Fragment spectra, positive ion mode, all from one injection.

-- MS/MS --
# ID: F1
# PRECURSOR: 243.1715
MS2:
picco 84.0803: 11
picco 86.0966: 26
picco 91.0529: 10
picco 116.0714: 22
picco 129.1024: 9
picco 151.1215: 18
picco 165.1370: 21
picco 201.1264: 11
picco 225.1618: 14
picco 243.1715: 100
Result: Ion formula probably C12H23N2O3+. Another ion of the same compound would help confirm this. Elutes at 2.6 min.

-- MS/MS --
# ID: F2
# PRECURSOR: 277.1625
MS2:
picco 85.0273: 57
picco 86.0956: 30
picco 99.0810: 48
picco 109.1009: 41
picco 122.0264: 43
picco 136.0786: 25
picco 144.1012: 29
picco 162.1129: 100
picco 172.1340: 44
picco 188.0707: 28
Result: By mass alone: 172.1340 C9H18NO2+, 109.1009 C8H13+, 99.0810 C6H11O+. Elutes at 2.6 min.

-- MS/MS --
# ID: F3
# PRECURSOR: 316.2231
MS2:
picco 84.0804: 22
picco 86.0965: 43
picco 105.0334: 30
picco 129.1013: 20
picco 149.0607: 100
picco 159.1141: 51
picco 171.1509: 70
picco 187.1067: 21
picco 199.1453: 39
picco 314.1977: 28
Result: Ion formula probably C15H30N3O4+. The call may need more than this one scan. Estimated probability 0.54. Elutes at 2.7 min.
Peak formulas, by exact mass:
- 84.0804 = C5H10N+
- 86.0965 = C5H12N+
- 105.0334 = C7H5O+
- 149.0607 = C9H9O2+ loss of C6H21N3O2

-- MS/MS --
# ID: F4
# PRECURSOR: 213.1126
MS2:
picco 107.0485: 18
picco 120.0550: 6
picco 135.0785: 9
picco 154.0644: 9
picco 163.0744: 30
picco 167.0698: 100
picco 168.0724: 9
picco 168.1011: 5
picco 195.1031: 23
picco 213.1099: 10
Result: Ion formula C11H17O4+; adduct and structure open. A better scan would help confirm this. Estimated probability 0.96. Elutes at 2.7 min.
Peak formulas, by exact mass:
- 107.0485 = C7H7O+ loss of C4H10O3
- 167.0698 = C9H11O3+ loss of C2H6O
- 213.1099 = C11H17O4+ (precursor)
Candidates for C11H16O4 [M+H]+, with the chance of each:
- 0.28 4-(3-hydroxypropyl)-2,6-dimethoxyphenol, COc1cc(CCCO)cc(OC)c1O
- 0.04 CCC(O)c1cc(OC)c(O)c(OC)c1
- 0.04 2-(2-hydroxypropyl)-4,5-dimethoxyphenol, COc1cc(O)c(CC(C)O)cc1OC
- 0.64 not listed

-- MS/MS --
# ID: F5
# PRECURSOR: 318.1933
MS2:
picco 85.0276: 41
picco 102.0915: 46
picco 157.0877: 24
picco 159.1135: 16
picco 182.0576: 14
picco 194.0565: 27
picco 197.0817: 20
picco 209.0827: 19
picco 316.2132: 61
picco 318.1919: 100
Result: C15H28NO6+; most likely C15H27NO6 as [M+H]+. No structure assigned. Elutes at 2.7 min.

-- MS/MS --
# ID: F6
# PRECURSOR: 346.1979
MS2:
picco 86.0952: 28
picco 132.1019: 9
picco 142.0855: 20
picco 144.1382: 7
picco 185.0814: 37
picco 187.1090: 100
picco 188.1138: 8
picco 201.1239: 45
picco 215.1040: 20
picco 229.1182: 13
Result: C15H28N3O6+; most likely C15H27N3O6 as [M+H]+. No structure assigned. Elutes at 2.7 min.

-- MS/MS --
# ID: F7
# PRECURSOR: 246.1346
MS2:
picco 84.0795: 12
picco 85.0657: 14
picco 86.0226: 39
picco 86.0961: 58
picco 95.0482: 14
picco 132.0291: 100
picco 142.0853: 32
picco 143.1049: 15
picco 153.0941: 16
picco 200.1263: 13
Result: C11H20NO5+; most likely C11H19NO5 as [M+H]+. No structure assigned. Estimated probability 0.76. Elutes at 2.7 min.
Peak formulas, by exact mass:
- 85.0657 = C5H9O+ loss of C6H11NO4
- 86.0961 = C5H12N+ loss of C6H8O5
- 132.0291 = C4H6NO4+ loss of C7H14O
Candidates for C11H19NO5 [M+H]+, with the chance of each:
- 0.08 2-(4-carboxybutanoylamino)-4-methylpentanoic acid, CC(C)CC(NC(=O)CCCC(=O)O)C(=O)O
- 0.04 CCC(O)CCC=CC(NCC(=O)O)C(=O)O (in silico)
- 0.88 not listed

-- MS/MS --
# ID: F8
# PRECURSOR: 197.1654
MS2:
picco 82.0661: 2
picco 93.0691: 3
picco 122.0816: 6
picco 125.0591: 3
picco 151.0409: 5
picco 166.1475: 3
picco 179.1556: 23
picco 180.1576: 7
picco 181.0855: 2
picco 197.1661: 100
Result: Ion formula probably C11H21N2O+. Elutes at 2.8 min.

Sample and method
Species: Homo sapiens
Instrument: maXis
Material: stool
Extract: 90% ethanol
Clinical group: rotavirus vaccine non-responder
Cesarean delivery: No
Treatment: antibiotic use: <6 months
Project: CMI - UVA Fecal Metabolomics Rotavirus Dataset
Tags: CMI, GNPS, Fecal, Metabolomics
Accession: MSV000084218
